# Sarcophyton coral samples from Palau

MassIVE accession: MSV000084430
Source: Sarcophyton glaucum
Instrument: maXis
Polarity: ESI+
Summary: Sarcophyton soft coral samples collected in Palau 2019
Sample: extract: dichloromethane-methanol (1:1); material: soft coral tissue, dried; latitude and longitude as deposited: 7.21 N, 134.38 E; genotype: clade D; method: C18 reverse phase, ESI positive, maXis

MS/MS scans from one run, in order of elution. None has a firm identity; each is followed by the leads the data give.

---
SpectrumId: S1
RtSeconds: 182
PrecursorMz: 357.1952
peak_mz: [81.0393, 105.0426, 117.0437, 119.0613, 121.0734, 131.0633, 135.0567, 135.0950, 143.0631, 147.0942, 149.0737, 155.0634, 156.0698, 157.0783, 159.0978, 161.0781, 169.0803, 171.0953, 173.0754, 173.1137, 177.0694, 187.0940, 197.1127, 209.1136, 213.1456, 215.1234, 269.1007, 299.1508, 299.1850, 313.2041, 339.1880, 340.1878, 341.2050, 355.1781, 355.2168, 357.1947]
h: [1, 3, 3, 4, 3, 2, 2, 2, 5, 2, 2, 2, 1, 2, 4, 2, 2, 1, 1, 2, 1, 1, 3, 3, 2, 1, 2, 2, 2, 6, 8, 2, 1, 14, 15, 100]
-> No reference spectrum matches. No formula scored well. Precursor loses CO2 to 313.2041.

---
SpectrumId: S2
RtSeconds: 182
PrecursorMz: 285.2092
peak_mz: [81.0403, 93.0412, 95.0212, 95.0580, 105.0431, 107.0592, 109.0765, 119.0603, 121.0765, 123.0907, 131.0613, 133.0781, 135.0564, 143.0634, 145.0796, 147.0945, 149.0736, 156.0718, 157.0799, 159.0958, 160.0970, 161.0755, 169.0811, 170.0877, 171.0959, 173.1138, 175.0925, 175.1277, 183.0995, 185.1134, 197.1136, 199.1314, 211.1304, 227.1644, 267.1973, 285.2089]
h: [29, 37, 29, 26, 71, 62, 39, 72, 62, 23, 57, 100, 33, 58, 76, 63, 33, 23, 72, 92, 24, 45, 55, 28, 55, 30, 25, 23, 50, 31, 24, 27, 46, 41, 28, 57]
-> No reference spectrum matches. No formula scored well. Precursor loses H2O to 267.1973. Low-mass fragments fit 119.0603 C7H7N2+, 109.0765 C6H9N2+.

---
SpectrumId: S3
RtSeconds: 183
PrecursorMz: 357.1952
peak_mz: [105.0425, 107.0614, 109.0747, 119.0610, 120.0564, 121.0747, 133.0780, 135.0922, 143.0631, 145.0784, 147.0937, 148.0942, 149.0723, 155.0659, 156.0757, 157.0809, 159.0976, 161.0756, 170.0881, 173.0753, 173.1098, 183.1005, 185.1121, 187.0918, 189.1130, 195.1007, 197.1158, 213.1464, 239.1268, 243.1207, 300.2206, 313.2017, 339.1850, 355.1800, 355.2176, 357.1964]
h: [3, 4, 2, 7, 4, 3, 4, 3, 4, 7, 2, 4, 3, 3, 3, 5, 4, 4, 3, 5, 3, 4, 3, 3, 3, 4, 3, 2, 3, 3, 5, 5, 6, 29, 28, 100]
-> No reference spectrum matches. No formula scored well. Precursor loses H2O to 339.1850. Low-mass fragments fit 135.0922 C8H11N2+.

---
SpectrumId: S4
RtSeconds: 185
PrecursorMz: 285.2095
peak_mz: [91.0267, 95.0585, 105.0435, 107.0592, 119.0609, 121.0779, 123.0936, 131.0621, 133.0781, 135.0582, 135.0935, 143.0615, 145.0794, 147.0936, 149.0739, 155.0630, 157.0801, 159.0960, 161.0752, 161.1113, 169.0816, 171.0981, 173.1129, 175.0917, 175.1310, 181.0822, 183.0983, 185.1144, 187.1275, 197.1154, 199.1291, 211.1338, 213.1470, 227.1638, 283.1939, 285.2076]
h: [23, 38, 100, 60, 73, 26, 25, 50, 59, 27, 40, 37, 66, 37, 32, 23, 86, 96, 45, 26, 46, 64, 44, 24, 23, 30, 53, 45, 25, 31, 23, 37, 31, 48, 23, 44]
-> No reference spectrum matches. No formula scored well. Low-mass fragments fit 119.0609 C7H7N2+.

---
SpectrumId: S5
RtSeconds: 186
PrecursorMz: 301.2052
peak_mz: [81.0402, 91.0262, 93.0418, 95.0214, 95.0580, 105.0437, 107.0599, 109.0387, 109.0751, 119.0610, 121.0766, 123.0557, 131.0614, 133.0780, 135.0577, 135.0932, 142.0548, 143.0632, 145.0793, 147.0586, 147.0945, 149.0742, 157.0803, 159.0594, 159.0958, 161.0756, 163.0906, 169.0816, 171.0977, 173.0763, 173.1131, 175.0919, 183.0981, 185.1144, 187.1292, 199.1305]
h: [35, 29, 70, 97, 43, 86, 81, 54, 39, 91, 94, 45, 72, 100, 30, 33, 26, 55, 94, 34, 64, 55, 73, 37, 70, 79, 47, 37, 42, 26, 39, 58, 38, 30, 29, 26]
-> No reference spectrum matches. No formula scored well.

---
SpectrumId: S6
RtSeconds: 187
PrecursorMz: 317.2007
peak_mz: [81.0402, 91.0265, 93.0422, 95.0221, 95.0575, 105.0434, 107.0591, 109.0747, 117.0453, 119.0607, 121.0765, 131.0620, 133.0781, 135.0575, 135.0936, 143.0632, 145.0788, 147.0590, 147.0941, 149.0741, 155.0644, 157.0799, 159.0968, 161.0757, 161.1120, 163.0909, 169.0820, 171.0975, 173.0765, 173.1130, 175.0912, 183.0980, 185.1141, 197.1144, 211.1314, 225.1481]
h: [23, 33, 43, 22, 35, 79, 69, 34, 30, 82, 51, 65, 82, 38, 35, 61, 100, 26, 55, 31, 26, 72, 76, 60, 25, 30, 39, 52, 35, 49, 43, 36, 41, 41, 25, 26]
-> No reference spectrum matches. No formula scored well. Low-mass fragments fit 119.0607 C7H7N2+, 117.0453 C7H5N2+.

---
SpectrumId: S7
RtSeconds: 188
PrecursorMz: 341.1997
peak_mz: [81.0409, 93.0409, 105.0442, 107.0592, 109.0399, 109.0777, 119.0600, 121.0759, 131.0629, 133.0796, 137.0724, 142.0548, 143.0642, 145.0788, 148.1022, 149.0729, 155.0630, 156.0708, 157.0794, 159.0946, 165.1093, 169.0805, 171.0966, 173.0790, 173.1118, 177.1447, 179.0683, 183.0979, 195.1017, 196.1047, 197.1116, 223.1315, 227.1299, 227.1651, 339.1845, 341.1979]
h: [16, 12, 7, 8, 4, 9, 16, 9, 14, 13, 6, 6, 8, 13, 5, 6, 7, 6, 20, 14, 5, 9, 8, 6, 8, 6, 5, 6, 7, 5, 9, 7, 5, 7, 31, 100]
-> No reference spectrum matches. No formula scored well. Low-mass fragments fit 119.0600 C7H7N2+, 109.0399 C5H5N2O+, 105.0442 C6H5N2+.

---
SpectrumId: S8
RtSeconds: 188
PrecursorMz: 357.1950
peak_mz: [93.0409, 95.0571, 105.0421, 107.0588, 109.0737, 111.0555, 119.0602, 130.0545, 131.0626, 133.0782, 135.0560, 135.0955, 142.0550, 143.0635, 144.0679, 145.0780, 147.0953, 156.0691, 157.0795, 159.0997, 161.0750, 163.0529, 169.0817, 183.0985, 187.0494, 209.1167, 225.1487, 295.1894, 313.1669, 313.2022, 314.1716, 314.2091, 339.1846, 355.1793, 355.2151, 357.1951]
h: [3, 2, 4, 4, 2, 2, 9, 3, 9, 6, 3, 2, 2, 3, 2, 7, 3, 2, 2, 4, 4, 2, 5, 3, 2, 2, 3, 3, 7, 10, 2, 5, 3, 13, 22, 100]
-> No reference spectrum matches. No formula scored well. Precursor loses H2O to 339.1846. Low-mass fragments fit 119.0602 C7H7N2+, 111.0555 C5H7N2O+.

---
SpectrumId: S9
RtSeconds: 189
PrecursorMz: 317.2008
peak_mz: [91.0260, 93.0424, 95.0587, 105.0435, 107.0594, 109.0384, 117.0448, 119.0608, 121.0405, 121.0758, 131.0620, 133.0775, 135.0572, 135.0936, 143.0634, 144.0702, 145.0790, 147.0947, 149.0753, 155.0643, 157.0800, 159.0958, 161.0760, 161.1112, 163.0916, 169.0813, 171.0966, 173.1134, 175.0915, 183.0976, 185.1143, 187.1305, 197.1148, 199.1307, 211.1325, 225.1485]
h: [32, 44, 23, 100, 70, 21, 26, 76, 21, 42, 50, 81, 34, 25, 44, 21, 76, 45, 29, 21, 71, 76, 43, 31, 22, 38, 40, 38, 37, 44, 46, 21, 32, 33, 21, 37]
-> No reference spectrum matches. No formula scored well. Low-mass fragments fit 119.0608 C7H7N2+, 117.0448 C7H5N2+.

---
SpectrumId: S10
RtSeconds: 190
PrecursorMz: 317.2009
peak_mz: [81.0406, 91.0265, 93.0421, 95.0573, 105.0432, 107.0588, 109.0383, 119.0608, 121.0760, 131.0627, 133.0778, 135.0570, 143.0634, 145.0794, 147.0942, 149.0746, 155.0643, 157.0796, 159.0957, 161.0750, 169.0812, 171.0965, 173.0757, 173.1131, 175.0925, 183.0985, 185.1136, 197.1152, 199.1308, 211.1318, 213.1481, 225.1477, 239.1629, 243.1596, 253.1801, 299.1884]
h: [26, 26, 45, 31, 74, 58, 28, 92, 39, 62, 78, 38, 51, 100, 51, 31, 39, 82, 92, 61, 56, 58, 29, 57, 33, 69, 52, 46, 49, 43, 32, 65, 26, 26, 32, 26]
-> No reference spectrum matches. No formula scored well. Low-mass fragments fit 119.0608 C7H7N2+.

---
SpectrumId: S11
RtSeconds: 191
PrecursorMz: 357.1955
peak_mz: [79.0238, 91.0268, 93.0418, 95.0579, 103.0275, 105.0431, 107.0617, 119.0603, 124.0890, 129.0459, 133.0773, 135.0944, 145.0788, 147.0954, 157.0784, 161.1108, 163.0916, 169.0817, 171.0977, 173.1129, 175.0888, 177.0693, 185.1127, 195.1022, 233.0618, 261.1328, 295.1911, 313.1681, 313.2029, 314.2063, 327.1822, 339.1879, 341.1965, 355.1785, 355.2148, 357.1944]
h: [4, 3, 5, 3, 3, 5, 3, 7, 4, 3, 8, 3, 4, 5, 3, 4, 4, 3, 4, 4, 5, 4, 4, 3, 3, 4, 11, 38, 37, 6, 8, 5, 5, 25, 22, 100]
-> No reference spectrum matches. Formula candidates: C17H30N2O4P+ (56% of fragment height). Low-mass fragments fit 119.0603 C7H7N2+.

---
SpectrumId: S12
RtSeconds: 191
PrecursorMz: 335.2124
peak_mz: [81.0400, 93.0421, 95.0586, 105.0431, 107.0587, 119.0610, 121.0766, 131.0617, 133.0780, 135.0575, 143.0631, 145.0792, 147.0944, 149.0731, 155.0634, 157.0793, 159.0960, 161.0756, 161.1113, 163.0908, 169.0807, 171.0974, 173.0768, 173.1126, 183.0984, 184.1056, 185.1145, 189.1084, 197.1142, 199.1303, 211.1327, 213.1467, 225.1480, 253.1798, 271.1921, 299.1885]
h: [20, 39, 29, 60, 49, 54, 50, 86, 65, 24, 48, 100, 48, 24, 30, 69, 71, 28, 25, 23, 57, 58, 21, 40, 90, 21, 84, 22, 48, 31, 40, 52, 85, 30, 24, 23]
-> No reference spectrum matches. No formula scored well.

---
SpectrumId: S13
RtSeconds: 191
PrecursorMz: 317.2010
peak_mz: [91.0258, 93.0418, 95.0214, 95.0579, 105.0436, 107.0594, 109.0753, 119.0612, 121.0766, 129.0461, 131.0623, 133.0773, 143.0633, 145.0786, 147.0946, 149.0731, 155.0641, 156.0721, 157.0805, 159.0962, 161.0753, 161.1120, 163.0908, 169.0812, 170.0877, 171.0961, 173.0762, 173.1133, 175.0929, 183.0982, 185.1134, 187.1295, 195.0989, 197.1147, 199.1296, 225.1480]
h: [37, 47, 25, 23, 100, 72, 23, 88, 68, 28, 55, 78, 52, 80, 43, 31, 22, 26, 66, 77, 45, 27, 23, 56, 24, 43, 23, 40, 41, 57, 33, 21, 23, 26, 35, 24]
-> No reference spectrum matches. No formula scored well.

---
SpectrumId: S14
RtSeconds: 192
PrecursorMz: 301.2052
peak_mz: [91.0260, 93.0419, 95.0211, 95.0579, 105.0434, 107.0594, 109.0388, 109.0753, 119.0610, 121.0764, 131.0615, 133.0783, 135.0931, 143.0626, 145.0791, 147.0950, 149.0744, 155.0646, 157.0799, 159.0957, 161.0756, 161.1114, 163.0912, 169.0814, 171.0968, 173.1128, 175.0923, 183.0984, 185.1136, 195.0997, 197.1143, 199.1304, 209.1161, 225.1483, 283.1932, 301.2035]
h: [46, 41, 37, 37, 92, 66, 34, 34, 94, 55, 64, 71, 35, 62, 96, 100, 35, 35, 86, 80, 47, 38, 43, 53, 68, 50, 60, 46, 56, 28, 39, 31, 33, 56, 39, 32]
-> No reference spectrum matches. No formula scored well. Precursor loses H2O to 283.1932.

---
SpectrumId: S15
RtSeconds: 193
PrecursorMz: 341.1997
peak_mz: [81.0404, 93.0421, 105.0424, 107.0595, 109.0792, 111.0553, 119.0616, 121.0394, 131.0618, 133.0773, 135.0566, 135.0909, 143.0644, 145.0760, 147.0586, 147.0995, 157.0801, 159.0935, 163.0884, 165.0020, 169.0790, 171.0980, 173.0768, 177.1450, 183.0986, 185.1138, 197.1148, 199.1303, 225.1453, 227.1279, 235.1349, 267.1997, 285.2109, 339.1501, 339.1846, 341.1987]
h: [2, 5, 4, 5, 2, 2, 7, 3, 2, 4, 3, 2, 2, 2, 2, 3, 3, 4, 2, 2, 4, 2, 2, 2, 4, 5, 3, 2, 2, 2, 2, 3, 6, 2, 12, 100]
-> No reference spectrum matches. No formula scored well. Precursor loses C2H2O3 to 267.1997. Low-mass fragments fit 111.0553 C5H7N2O+.

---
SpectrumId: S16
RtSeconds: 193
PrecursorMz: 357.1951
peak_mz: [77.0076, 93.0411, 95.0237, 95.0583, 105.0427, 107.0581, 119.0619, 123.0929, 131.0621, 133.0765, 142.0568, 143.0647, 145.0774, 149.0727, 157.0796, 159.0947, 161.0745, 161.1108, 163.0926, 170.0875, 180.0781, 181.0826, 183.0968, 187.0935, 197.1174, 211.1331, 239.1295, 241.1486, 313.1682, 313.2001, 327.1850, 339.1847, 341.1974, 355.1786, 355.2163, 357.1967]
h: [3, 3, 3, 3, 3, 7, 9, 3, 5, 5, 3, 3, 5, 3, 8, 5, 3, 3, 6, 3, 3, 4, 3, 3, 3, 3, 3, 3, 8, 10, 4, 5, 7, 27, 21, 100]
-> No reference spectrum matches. No formula scored well. Precursor loses H2O to 339.1847, CH2O to 327.1850. Low-mass fragments fit 95.0237 C4H3N2O+.
